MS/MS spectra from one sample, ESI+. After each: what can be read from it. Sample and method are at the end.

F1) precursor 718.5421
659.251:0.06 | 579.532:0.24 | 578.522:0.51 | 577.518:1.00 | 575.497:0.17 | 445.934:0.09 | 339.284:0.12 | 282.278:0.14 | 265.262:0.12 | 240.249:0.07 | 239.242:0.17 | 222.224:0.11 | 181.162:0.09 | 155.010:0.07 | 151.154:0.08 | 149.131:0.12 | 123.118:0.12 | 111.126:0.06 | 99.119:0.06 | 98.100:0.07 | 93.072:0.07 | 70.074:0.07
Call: Likely formula C39H76NO8P ([M+H]+, ion C39H77NO8P+). Class: Glycerophospholipids. tR 6.1 min.
Peak assignments: 578.522: C33H73NO4P+ | 577.518: C37H69O4+ | 282.278: C18H36NO+ | 155.010: C3H8O5P+ | 149.131: C11H17+ | 123.118: C9H15+

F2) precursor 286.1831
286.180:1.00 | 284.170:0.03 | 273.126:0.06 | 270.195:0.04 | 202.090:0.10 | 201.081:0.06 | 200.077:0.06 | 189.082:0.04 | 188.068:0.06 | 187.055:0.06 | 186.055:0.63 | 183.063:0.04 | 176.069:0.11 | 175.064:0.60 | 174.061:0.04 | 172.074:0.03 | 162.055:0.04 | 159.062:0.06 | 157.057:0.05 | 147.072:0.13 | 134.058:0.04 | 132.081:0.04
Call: Ion formula probably C18H24NO2+. This scan alone may not settle the call. tR 6.2 min.
Peak assignments: 286.180: C18H24NO2+ precursor | 186.055: C11H8NO2+ | 172.074: C11H10NO+ | 162.055: C9H8NO2+ | 134.058: C8H8NO+ | 132.081: C9H10N+
Structure candidates for C18H23NO2 [M+H]+, most likely first: 1-hydroxy-2-(non-1-en-1-yl)quinolin-4-one, CCCCCCCC=Cc1cc(=O)c2ccccc2n1O, p=0.17 | CCCCCCCC=Cc1[nH]c2ccccc2c(=O)c1O (in silico), p=0.06 | not listed, p=0.77

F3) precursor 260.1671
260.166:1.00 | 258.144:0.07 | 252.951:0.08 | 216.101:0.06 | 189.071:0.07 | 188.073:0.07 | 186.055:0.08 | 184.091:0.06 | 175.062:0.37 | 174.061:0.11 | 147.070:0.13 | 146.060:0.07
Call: [M+H]+ of C16H21NO2; best candidate, uncertain: 2-heptyl-3-hydroxy-4(1H)-Quinolone, CCCCCCCc1nc2ccccc2c(O)c1O. tR 6.2 min.

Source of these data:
Species: Pseudomonas aeruginosa
Mass spectrometer: microTOF LC
Extract: ethyl acetate/methanol
Genotype: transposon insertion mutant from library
Strain: PA14
Dataset: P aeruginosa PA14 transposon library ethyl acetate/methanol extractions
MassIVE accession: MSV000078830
